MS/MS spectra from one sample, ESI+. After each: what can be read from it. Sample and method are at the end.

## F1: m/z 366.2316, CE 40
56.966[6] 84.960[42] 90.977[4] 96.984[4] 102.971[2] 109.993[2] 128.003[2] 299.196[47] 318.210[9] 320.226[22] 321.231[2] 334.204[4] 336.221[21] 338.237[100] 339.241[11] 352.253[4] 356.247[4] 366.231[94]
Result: Neutral losses: CO to 338.237, CH2O to 336.221, CH2O2 to 320.226. No confident formula. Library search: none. Elutes at 9.8 min.

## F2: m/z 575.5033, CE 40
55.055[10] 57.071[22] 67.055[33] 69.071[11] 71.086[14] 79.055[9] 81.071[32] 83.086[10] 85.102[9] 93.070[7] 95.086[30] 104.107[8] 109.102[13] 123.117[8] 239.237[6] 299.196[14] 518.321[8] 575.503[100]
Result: Fragments with one fitting formula: 95.086 C7H11+, 81.071 C6H9+, 71.086 C5H11+, 67.055 C5H7+, 57.071 C4H9+. No confident formula. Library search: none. Elutes at 9.7 min.

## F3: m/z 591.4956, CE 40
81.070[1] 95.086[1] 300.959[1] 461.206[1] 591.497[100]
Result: Main product ions: 95.086 C7H11+, 81.070 C6H9+. Tentative composition C35H68NaO5+. Elutes at 9.7 min.

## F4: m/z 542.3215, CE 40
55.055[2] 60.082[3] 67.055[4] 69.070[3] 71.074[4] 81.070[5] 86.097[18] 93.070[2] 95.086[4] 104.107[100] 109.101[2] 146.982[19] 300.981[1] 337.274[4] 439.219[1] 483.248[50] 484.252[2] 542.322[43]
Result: Neutral losses: C3H9N to 483.248. Fragments: 483.248 C23H41NaO7P+, 337.274 C21H37O3+, 146.982 C2H5NaO4P+, 104.107 C5H14NO+, 86.097 C5H12N+, 81.070 C6H9+. C26H50NNaO7P+; most likely C26H50NO7P as [M+Na]+. No structure assigned. Class: Glycerophospholipids. Elutes at 9.7 min.

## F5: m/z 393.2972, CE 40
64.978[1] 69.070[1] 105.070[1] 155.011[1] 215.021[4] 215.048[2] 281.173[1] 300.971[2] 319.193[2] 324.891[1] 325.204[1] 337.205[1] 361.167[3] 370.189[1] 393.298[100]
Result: Fragments with one fitting formula: 105.070 C8H9+, 69.070 C5H9+. No confident formula. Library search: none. Elutes at 9.7 min.

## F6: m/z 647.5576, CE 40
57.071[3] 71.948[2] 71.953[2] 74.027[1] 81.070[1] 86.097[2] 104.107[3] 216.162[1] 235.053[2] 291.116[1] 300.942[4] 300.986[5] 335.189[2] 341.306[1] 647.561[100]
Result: Fragments with one fitting formula: 104.107 C5H14NO+, 86.097 C5H12N+, 81.070 C6H9+, 57.071 C4H9+. Possible markers: 104.107 (choline), 86.097 (leucine or isoleucine immonium). No confident formula. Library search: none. Elutes at 9.7 min.

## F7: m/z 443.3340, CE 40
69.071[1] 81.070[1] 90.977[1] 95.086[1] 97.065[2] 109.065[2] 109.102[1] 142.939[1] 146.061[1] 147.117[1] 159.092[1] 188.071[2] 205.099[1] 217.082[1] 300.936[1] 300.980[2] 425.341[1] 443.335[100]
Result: Fragments with one fitting formula: 159.092 C10H11N2+, 109.065 C7H9O+, 97.065 C6H9O+, 95.086 C7H11+, 81.070 C6H9+. Possible markers: 159.092 (tryptophan immonium). No confident formula. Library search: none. Elutes at 9.7 min.

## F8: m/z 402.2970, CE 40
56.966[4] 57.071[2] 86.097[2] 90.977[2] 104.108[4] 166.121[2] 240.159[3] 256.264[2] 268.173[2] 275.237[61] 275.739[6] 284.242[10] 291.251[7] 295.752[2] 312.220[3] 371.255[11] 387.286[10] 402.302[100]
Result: Neutral losses: CH5N to 371.255. Fragments with one fitting formula: 104.108 C5H14NO+. No confident formula. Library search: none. Elutes at 9.7 min.

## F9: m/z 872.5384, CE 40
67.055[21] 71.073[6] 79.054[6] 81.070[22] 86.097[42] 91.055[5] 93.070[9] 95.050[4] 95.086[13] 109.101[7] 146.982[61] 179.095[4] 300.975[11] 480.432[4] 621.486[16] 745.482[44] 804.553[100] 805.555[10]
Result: Fragments with one fitting formula: 95.086 C7H11+, 93.070 C7H9+, 86.097 C5H12N+, 81.070 C6H9+, 67.055 C5H7+. Possible markers: 86.097 (leucine or isoleucine immonium). No confident formula. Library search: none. Elutes at 9.7 min.

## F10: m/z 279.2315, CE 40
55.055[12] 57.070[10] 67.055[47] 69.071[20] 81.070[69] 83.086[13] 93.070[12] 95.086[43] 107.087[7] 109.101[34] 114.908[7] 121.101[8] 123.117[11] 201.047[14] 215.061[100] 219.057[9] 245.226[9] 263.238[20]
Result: Fragment formulas: 109.101 C8H13+, 95.086 C7H11+, 81.070 C6H9+, 67.055 C5H7+. The ion is C18H31O2+. The spectrum may be mixed. Elutes at 9.7 min.

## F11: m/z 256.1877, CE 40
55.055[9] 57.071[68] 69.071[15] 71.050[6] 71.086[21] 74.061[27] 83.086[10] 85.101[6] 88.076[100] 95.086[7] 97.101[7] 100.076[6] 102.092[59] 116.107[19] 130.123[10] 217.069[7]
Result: Fragments with one fitting formula: 102.092 C5H12NO+, 88.076 C4H10NO+, 74.061 C3H8NO+, 71.086 C5H11+, 57.071 C4H9+. No confident formula. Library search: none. The spectrum may be mixed. Elutes at 9.7 min.

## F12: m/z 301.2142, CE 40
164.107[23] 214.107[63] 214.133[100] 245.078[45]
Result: The ion is C18H30NaO2+. Another ion of the same compound would help confirm this. The spectrum may be mixed. Elutes at 9.7 min.

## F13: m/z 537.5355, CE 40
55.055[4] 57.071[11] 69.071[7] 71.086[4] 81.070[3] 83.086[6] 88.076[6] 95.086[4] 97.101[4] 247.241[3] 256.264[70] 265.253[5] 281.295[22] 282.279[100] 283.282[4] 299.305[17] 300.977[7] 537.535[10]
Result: Fragments: 282.279 C18H36NO+, 281.295 C18H37N2+, 256.264 C16H34NO+, 83.086 C6H11+, 69.071 C5H9+, 57.071 C4H9+. C34H69N2O2+; most likely C34H68N2O2 as [M+H]+. No structure assigned. Elutes at 9.8 min.
Candidates for C34H68N2O2 [M+H]+, with the chance of each: 17% N-[1-(hexadecanoylamino)ethyl]hexadecanamide, CCCCCCCCCCCCCCCC(=O)NC(C)NC(=O)CCCCCCCCCCCCCCC | 5% 18-(hexadecanoylamino)octadecanamide, CCCCCCCCCCCCCCCC(=O)NCCCCCCCCCCCCCCCCCC(N)=O | 78% none of these

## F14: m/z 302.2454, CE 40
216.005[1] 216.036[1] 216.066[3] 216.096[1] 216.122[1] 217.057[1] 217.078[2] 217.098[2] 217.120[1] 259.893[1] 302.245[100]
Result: The ion is C18H33NNaO+. Another ion of the same compound would help confirm this. Elutes at 9.7 min.

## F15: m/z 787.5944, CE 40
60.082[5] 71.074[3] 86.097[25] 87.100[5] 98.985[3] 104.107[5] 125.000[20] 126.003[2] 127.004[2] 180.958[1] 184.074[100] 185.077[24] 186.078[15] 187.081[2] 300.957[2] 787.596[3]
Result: Fragments with one fitting formula: 86.097 C5H12N+, 60.082 C3H10N+. No confident formula. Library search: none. Elutes at 9.7 min.

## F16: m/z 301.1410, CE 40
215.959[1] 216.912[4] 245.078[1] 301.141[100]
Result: Neutral losses: C4H8 to 245.078. Tentative composition C16H22NaO4+. May be an in-source fragment. Elutes at 9.7 min.

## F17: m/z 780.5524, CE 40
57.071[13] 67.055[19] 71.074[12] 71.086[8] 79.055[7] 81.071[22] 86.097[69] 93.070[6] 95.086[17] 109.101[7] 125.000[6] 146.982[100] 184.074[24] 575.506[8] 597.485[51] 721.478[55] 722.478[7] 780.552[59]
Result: C42H80NNaO8P+; most likely C42H80NO8P as [M+Na]+. No structure assigned. Elutes at 9.7 min.

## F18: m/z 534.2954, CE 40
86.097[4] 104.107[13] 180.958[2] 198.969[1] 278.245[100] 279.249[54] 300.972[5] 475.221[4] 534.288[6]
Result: The ion is C24H50KNO7P+. A better scan would help confirm this. The spectrum may be mixed. Elutes at 9.7 min.

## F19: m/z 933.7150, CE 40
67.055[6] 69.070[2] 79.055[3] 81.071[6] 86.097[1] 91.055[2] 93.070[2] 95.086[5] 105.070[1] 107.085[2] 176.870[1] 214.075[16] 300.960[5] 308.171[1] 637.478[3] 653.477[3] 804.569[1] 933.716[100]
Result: Tentative composition C57H98NaO8+. The call may need more than this one scan. Elutes at 9.8 min.

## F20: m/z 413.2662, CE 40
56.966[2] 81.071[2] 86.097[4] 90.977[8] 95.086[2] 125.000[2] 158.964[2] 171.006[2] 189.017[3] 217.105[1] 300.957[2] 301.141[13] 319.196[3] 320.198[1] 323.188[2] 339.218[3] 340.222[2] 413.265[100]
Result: Fragments with one fitting formula: 95.086 C7H11+, 86.097 C5H12N+, 81.071 C6H9+. Possible markers: 86.097 (leucine or isoleucine immonium). No confident formula. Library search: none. The spectrum may be mixed. Elutes at 9.7 min.

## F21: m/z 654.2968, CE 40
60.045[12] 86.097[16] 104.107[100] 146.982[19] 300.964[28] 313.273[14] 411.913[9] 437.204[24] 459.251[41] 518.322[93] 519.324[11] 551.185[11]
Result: Fragments with one fitting formula: 104.107 C5H14NO+, 86.097 C5H12N+, 60.045 C2H6NO+. Possible markers: 104.107 (choline), 86.097 (leucine or isoleucine immonium). No confident formula. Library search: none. Elutes at 9.7 min.

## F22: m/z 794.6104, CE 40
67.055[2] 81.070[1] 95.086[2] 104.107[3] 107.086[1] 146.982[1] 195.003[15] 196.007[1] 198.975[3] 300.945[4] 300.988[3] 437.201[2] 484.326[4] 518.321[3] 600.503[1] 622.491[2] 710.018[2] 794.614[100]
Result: Fragments with one fitting formula: 107.086 C8H11+, 104.107 C5H14NO+, 95.086 C7H11+, 81.070 C6H9+, 67.055 C5H7+. Possible markers: 104.107 (choline). No confident formula. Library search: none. Elutes at 9.7 min.

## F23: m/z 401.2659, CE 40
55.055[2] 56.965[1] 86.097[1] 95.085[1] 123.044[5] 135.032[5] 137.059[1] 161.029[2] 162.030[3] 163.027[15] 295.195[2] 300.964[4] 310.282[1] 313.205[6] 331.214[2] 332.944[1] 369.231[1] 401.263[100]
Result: Fragments with one fitting formula: 95.085 C7H11+, 86.097 C5H12N+, 55.055 C4H7+. No confident formula. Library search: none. Elutes at 9.7 min.

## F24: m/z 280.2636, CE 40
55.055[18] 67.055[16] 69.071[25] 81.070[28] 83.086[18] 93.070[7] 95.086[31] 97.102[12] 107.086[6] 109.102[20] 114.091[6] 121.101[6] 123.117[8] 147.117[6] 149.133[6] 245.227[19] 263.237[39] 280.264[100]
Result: Neutral losses: NH3 to 263.237, H2O + NH3 to 245.227. Main product ions: 263.237 C18H31O+, 95.086 C7H11+. Tentatively the lipid FA 18:2 amide (C18H33NO, [M+H]+). Elutes at 9.8 min.

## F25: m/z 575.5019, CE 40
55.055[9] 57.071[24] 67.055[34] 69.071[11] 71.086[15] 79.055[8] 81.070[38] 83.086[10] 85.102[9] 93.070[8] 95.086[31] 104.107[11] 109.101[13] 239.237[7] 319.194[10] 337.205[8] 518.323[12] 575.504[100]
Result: Fragments with one fitting formula: 95.086 C7H11+, 81.070 C6H9+, 71.086 C5H11+, 67.055 C5H7+, 57.071 C4H9+. No confident formula. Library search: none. Elutes at 9.7 min.

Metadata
Organism or sample type: Triticum aestivum
MS platform: Thermo Q Exactive HF-X Orbitrap
Run details: strain: Zhoumai 22; material: grain; method: positive polarity, C18; extract: 80% methanol; cultivar: ZM22; sample source: wheat grains
Study: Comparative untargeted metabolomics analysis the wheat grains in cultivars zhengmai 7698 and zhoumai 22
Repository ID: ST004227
